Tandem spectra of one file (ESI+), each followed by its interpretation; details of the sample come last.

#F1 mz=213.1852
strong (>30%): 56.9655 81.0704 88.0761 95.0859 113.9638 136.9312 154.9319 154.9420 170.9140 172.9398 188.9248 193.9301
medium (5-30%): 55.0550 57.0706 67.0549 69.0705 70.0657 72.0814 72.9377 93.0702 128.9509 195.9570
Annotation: Fragments with one fitting formula: 95.0859 C7H11+, 81.0704 C6H9+, 69.0705 C5H9+, 67.0549 C5H7+, 57.0706 C4H9+, 55.0550 C4H7+. No confident formula. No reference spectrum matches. tR 0.7 min.

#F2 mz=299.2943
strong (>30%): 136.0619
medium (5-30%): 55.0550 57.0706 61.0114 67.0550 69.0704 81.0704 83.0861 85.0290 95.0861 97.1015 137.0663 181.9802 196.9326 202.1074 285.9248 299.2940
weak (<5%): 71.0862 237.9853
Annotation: Likely formula C19H38O2 ([M+H]+, ion C19H39O2+). Some main peaks are unassigned, so the spectrum may be mixed. tR 0.7 min.

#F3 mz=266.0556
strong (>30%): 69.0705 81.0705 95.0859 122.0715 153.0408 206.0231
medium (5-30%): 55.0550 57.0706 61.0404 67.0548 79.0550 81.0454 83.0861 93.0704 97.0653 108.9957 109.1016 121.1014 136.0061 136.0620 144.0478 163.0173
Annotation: Fragments with one fitting formula: 122.0715 C6H8N3+, 81.0454 C4H5N2+, 79.0550 C6H7+, 57.0706 C4H9+, 55.0550 C4H7+. No confident formula. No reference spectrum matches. tR 0.8 min.

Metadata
Organism: Mus musculus
Mass spectrometer: Q Exactive
Study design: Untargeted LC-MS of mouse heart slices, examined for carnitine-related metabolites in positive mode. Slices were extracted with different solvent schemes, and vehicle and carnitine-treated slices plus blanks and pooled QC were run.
This injection: material: heart slices; extract: methanol-water (1:1); method: C8 column, positive mode, Q Exactive; latitude and longitude as deposited: 35.19 N, 97.44 W
Data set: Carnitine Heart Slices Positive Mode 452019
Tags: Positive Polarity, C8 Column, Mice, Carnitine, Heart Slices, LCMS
